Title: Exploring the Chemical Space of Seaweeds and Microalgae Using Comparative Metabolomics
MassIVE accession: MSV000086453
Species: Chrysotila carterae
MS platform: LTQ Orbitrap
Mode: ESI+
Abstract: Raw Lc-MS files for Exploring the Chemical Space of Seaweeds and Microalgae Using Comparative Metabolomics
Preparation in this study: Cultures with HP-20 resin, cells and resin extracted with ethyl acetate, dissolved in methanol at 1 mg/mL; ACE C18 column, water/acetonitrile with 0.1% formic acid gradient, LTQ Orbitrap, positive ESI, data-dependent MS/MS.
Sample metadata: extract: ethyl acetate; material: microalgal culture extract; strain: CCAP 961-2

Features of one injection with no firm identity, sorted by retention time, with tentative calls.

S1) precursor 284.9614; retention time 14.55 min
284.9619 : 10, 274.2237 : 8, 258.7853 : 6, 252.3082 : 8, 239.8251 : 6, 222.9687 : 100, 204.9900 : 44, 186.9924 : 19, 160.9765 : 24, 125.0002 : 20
[M+H]+ of C6H12Cl3O4P, probably Tris(2-chloroethyl) phosphate, O=P(OCCCl)(OCCCl)OCCCl. A better scan would help confirm this. Confidence 0.84.
Chance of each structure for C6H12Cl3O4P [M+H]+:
  Tris(2-chloroethyl) phosphate, O=P(OCCCl)(OCCCl)OCCCl, p=0.84
  something else, p=0.16

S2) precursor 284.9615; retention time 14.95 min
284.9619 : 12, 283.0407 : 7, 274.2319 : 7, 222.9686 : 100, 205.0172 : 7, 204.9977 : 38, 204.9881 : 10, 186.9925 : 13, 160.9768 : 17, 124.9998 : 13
[M+H]+ of C6H12Cl3O4P, probably Tris(2-chloroethyl) phosphate, O=P(OCCCl)(OCCCl)OCCCl. Likely class: Organic phosphoric acids and derivatives. A better scan would help confirm this. Confidence 0.87.
Chance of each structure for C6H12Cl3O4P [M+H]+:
  Tris(2-chloroethyl) phosphate, O=P(OCCCl)(OCCCl)OCCCl, p=0.87
  something else, p=0.13

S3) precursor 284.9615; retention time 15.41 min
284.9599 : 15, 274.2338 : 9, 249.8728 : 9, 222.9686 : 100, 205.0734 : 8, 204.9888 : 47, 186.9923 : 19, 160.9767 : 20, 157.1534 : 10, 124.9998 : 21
[M+H]+ of C6H12Cl3O4P, probably Tris(2-chloroethyl) phosphate, O=P(OCCCl)(OCCCl)OCCCl. A better scan would help confirm this. Confidence 0.84.
Chance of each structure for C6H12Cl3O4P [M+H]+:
  Tris(2-chloroethyl) phosphate, O=P(OCCCl)(OCCCl)OCCCl, p=0.84
  something else, p=0.16

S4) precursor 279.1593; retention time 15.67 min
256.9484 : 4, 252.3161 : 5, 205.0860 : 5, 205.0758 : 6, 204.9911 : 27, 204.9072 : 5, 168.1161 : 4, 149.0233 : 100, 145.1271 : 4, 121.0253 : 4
Ion C16H23O4+, likely [M+H]+ of C16H22O4; structure open. Likely class: Benzene and substituted derivatives. Confidence 0.89.
Chance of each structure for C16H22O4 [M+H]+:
  Dibutyl phthalate, CCCCOC(=O)c1ccccc1C(=O)OCCCC, p=0.40
  Diisobutyl phthalate, CC(C)COC(=O)c1ccccc1C(=O)OCC(C)C, p=0.03
  something else, p=0.57
Assigned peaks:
  149.0233 C8H5O3+
  205.0860 C12H13O3+

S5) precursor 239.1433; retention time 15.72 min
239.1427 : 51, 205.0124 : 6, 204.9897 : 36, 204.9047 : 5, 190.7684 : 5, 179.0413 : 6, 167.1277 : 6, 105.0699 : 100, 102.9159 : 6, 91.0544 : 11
Ion C17H19O+, likely [M+H]+ of C17H18O; structure open. A better scan would help confirm this. Confidence 0.90.
Assigned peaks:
  91.0544 C7H7+
  105.0699 C8H9+
  239.1427 C17H19O+ precursor

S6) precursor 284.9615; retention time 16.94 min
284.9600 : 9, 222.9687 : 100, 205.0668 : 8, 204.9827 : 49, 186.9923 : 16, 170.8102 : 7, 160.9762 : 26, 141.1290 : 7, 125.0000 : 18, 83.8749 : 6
[M+H]+ of C6H12Cl3O4P, probably Tris(2-chloroethyl) phosphate, O=P(OCCCl)(OCCCl)OCCCl. Likely class: Organic phosphoric acids and derivatives. A better scan would help confirm this. Confidence 0.89.
Chance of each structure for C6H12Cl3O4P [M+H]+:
  Tris(2-chloroethyl) phosphate, O=P(OCCCl)(OCCCl)OCCCl, p=0.89
  something else, p=0.11

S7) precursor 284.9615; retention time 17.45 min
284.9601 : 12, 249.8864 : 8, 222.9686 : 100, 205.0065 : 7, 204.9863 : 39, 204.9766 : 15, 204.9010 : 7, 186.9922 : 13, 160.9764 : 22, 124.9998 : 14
[M+H]+ of C6H12Cl3O4P, probably Tris(2-chloroethyl) phosphate, O=P(OCCCl)(OCCCl)OCCCl. A better scan would help confirm this. Confidence 0.84.
Chance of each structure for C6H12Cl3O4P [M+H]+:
  Tris(2-chloroethyl) phosphate, O=P(OCCCl)(OCCCl)OCCCl, p=0.84
  something else, p=0.16

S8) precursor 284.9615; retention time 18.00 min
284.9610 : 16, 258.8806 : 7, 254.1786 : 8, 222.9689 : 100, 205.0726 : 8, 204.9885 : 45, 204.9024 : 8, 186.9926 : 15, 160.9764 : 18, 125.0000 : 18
[M+H]+ of C6H12Cl3O4P, probably Tris(2-chloroethyl) phosphate, O=P(OCCCl)(OCCCl)OCCCl. A better scan would help confirm this. Confidence 0.84.
Chance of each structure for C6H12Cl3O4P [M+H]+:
  Tris(2-chloroethyl) phosphate, O=P(OCCCl)(OCCCl)OCCCl, p=0.84
  something else, p=0.16

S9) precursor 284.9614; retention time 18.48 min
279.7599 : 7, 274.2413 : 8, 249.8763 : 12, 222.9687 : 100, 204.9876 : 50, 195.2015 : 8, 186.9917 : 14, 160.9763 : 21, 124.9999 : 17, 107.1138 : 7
[M+H]+ of C6H12Cl3O4P; best candidate, uncertain: Tris(2-chloroethyl) phosphate, O=P(OCCCl)(OCCCl)OCCCl. A better scan would help confirm this. Confidence 0.54.
Chance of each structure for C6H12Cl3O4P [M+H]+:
  Tris(2-chloroethyl) phosphate, O=P(OCCCl)(OCCCl)OCCCl, p=0.54
  something else, p=0.46

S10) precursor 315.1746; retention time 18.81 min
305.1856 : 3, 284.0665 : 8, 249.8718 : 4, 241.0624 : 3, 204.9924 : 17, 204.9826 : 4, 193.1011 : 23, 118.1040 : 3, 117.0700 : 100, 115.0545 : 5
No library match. Candidate ion formulas, none certain: C23H23O+ (score 0.29, explains 35%). By mass alone: 117.0700 C9H9+, 115.0545 C9H7+.

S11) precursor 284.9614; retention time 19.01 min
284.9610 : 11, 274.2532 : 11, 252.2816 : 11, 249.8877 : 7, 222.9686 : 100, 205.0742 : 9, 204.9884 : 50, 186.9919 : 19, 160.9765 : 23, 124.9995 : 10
[M+H]+ of C6H12Cl3O4P, probably Tris(2-chloroethyl) phosphate, O=P(OCCCl)(OCCCl)OCCCl. Likely class: Organic phosphoric acids and derivatives. A better scan would help confirm this. Confidence 0.87.
Chance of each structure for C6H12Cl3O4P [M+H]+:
  Tris(2-chloroethyl) phosphate, O=P(OCCCl)(OCCCl)OCCCl, p=0.87
  something else, p=0.13

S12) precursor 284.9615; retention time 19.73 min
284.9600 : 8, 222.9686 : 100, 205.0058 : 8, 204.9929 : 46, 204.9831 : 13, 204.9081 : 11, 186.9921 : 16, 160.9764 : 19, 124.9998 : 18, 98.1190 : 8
[M+H]+ of C6H12Cl3O4P, probably Tris(2-chloroethyl) phosphate, O=P(OCCCl)(OCCCl)OCCCl. Likely class: Organic phosphoric acids and derivatives. A better scan would help confirm this. Confidence 0.87.
Chance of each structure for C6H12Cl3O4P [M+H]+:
  Tris(2-chloroethyl) phosphate, O=P(OCCCl)(OCCCl)OCCCl, p=0.87
  something else, p=0.13

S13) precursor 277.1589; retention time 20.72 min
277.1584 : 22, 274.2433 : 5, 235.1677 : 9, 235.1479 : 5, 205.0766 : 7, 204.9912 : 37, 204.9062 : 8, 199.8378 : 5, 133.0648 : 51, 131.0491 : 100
Ion formula probably C20H21O+. A better scan would help confirm this. Confidence 0.71.
Assigned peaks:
  131.0491 C9H7O+
  133.0648 C9H9O+
  235.1479 C18H19+
  277.1584 C20H21O+ precursor

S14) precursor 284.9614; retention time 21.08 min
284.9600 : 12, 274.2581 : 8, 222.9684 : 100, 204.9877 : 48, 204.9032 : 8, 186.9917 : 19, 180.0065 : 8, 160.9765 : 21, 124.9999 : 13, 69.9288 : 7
[M+H]+ of C6H12Cl3O4P, probably Tris(2-chloroethyl) phosphate, O=P(OCCCl)(OCCCl)OCCCl. Likely class: Organic phosphoric acids and derivatives. A better scan would help confirm this. Confidence 0.89.
Chance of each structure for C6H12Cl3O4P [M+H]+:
  Tris(2-chloroethyl) phosphate, O=P(OCCCl)(OCCCl)OCCCl, p=0.89
  something else, p=0.11

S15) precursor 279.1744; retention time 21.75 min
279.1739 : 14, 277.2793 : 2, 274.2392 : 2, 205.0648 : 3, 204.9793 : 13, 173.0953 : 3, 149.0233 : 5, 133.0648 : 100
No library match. Candidate ion formulas, none certain: C20H23O+ (score 0.30, explains 31%).

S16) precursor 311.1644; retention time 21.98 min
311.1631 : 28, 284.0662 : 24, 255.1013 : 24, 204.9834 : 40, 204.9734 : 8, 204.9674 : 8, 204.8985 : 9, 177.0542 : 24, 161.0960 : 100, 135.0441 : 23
[M+H]+ of C20H22O3; best candidate, uncertain: Avobenzone, COc1ccc(C(=O)CC(=O)c2ccc(C(C)(C)C)cc2)cc1. Likely class: Linear 1,3-diarylpropanoids. Confidence 0.61.
Chance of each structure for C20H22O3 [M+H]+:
  Avobenzone, COc1ccc(C(=O)CC(=O)c2ccc(C(C)(C)C)cc2)cc1, p=0.61
  COc1ccc(C(O)=CC(=O)c2ccc(C(C)(C)C)cc2)cc1, p=0.03
  something else, p=0.36
Assigned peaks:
  135.0441 C8H7O2+
  161.0960 C11H13O+
  177.0542 C10H9O3+
  255.1013 C16H15O3+
  311.1631 C20H23O3+ precursor

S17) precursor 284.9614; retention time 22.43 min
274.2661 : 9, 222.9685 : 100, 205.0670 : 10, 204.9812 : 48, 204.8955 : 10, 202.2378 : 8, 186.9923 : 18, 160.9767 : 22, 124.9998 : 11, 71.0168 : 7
[M+H]+ of C6H12Cl3O4P, probably Tris(2-chloroethyl) phosphate, O=P(OCCCl)(OCCCl)OCCCl. A better scan would help confirm this. Confidence 0.84.
Chance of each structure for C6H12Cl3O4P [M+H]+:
  Tris(2-chloroethyl) phosphate, O=P(OCCCl)(OCCCl)OCCCl, p=0.84
  something else, p=0.16

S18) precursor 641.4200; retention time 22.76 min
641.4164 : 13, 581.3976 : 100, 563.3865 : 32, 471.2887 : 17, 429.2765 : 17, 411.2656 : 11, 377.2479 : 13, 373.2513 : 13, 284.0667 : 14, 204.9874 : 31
Ion formula probably C42H57O5+. Likely class: Prenol lipids. Confidence 0.69.
Chance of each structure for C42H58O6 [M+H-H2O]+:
  Fucoxanthin, CC(=O)OC1CC(C)(C)C(=C=CC(C)=CC=CC(C)=CC=CC=C(C)C=CC=C(C)C(=O)CC23OC2(C)CC(O)CC3(C)C)C(C)(O)C1, p=0.30
  something else, p=0.70
Assigned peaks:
  377.2479 C26H33O2+
  471.2887 C32H39O3+
  581.3976 C40H53O3+
  641.4164 C42H57O5+ precursor

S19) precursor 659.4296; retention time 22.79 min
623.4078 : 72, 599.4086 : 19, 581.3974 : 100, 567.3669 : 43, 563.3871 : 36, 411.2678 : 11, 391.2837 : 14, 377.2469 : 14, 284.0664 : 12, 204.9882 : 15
[M+H]+ of C42H58O6; best candidate, uncertain: Fucoxanthin, CC(=O)OC1CC(C)(C)C(=C=CC(C)=CC=CC(C)=CC=CC=C(C)C=CC=C(C)C(=O)CC23OC2(C)CC(O)CC3(C)C)C(C)(O)C1. Confidence 0.68.
Chance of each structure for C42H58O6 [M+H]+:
  Fucoxanthin, CC(=O)OC1CC(C)(C)C(=C=CC(C)=CC=CC(C)=CC=CC=C(C)C=CC=C(C)C(=O)CC23OC2(C)CC(O)CC3(C)C)C(C)(O)C1, p=0.68
  something else, p=0.32
Assigned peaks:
  377.2469 C26H33O2+
  391.2837 C24H39O4+
  411.2678 C30H35O+
  563.3871 C40H51O2+
  567.3669 C35H51O6+
  581.3974 C40H53O3+
  599.4086 C40H55O4+
  623.4078 C42H55O4+

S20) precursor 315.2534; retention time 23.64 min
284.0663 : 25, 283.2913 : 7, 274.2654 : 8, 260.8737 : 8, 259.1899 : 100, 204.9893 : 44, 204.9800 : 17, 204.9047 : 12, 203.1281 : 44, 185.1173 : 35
Tentatively Dibutyl sebacate, CCCCOC(=O)CCCCCCCCC(=O)OCCCC or a related isomer (C18H34O4, [M+H]+). Likely class: Fatty Acyls. A better scan would help confirm this. Confidence 0.56.
Chance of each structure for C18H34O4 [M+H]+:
  Dibutyl sebacate, CCCCOC(=O)CCCCCCCCC(=O)OCCCC, p=0.35
  something else, p=0.65
Assigned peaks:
  185.1173 C10H17O3+
  203.1281 C10H19O4+
  259.1899 C14H27O4+

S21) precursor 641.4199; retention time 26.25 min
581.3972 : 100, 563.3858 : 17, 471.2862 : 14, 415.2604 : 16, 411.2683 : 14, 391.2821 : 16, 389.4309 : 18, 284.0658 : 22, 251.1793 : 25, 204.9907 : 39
Ion formula C42H57O5+; adduct and structure open. A better scan would help confirm this.

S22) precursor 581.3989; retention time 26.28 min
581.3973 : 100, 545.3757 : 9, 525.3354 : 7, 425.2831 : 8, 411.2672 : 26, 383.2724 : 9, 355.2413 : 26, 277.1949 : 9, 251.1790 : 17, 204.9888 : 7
Ion C40H53O3+, likely [M+H]+ of C40H52O3; structure open. Likely class: Prenol lipids. Confidence 0.82.
Assigned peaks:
  251.1790 C19H23+
  277.1949 C21H25+
  355.2413 C27H31+
  383.2724 C29H35+
  411.2672 C30H35O+
  425.2831 C31H37O+
  525.3354 C36H45O3+
  581.3973 C40H53O3+ precursor

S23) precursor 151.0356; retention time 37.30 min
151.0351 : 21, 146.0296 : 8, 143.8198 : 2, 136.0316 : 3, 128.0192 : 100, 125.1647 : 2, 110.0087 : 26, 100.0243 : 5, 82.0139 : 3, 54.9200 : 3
Probably not a sample metabolite as such: magnesium adduct ion, MgC5H7N2O2+. Confidence 0.56.

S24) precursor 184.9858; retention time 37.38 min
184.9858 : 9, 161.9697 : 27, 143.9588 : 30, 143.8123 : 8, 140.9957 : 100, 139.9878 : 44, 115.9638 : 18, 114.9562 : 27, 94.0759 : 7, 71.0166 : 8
Likely inorganic or metal-containing ion. Confidence 0.80.

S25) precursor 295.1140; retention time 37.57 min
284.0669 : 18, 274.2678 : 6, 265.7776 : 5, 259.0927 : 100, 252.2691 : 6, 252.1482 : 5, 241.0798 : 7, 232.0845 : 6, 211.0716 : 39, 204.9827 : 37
Ion formula probably C10H19N2O8+. A better scan would help confirm this. Confidence 0.70.
Assigned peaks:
  211.0716 C9H11N2O4+
  259.0927 C10H15N2O6+

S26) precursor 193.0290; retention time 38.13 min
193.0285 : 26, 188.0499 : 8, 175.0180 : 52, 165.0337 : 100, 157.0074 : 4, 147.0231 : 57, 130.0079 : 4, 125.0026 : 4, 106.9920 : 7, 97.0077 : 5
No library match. No confident formula. Mass differences fit H2O to 175.0180, CO to 165.0337, CH2O2 to 147.0231.

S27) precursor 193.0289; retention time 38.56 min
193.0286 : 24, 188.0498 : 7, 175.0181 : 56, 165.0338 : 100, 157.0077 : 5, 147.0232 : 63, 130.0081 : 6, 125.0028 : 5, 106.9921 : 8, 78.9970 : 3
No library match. No confident formula. Mass differences fit H2O to 175.0181, CO to 165.0338, CH2O2 to 147.0232.

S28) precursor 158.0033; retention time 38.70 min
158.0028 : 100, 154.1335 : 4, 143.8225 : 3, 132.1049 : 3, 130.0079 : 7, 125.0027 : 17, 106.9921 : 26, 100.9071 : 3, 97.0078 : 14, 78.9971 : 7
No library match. No confident formula. Mass differences fit CO to 130.0079.

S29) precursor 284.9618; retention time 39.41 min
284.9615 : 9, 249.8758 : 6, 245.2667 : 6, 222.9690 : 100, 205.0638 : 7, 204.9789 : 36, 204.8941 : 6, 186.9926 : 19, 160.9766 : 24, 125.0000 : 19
Ion formula C6H13Cl3O4P+; adduct and structure open. A better scan would help confirm this.

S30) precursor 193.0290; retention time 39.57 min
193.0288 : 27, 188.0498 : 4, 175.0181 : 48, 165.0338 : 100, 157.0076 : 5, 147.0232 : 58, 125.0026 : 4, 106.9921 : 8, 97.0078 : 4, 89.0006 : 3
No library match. No confident formula. Mass differences fit H2O to 175.0181, CO to 165.0338, CH2O2 to 147.0232.

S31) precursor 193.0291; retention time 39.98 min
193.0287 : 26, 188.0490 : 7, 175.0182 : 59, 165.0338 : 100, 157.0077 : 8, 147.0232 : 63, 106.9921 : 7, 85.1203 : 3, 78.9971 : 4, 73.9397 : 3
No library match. No confident formula. Mass differences fit H2O to 175.0182, CO to 165.0338, CH2O2 to 147.0232.

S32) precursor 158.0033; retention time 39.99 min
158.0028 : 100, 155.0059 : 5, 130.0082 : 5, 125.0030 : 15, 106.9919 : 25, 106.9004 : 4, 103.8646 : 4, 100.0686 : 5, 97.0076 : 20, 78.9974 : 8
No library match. No confident formula. Mass differences fit CO to 130.0082.
